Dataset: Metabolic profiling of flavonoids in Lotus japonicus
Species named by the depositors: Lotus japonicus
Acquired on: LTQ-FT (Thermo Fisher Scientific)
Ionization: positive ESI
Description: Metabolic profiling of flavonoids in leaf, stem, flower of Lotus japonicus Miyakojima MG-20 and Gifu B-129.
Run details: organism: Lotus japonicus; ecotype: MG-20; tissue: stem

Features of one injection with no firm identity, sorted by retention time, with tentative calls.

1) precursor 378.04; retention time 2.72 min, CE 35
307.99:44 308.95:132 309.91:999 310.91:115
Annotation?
Ion formula probably C15H17Cl3N3O2+. The selected precursor is its M+2 isotope peak.

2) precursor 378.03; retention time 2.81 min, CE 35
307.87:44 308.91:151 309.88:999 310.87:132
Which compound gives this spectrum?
Ion formula probably C15H17Cl3N3O2+. The selected precursor is its M+2 isotope peak.

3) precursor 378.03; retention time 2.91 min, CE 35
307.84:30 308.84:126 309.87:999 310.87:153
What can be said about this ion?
Ion formula probably C15H17Cl3N3O2+. The selected precursor is its M+2 isotope peak.
